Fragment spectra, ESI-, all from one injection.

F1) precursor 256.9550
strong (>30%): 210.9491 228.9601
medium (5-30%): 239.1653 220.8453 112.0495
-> Likely inorganic or metal-containing ion. The spectrum may be mixed. Retention 1008 s. Collision energy 25.

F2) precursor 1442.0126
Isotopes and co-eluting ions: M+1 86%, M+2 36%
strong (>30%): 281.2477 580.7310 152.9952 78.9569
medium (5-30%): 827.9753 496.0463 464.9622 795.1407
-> Tentatively the lipid CL 71:4 (C80H148O17P2, [M-H]-). Retention 958 s. Collision energy 25.

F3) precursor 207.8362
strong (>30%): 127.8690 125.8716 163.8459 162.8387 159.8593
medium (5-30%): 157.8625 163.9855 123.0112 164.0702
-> Likely inorganic or metal-containing ion. Retention 978 s. Collision energy 25.

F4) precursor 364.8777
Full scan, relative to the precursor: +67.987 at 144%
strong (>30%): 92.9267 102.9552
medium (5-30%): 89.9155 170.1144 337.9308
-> Likely inorganic or metal-containing ion. Retention 999 s. Collision energy 25.

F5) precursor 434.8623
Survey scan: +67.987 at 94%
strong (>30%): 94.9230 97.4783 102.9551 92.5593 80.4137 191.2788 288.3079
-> Likely inorganic or metal-containing ion. A better scan would help confirm this. Retention 989 s. Collision energy 25.

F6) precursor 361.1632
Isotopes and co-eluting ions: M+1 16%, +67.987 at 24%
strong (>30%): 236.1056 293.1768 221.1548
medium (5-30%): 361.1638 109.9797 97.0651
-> C18H26NaO6-; most likely C17H26O4 as [M-H+HCOONa]-. No structure assigned. Another ion of the same compound would help confirm this. Retention 1011 s. Collision energy 25.
Peaks:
- 361.1638 = C18H26NaO6- precursor
- 236.1056 = C13H16O4-•
- 221.1548 = C14H21O2-
- 97.0651 = C6H9O-

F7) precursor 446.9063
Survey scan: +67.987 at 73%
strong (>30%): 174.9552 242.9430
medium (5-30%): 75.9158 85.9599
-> Likely inorganic or metal-containing ion. Retention 1005 s. Collision energy 25.

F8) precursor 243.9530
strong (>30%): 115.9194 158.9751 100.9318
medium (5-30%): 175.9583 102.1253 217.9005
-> Likely inorganic or metal-containing ion. Retention 956 s. Collision energy 25.

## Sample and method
Sample origin: Homo sapiens
Instrument: Thermo Q Exactive Orbitrap
Sample metadata: blank injection
Sample metadata: material: renal cancer cells; strain: RCC4; method: negative ion mode; extract: methanol-chloroform lipid extraction; genotype: control shRNA (shNC); medium: DMEM with 10% fetal bovine serum
Project: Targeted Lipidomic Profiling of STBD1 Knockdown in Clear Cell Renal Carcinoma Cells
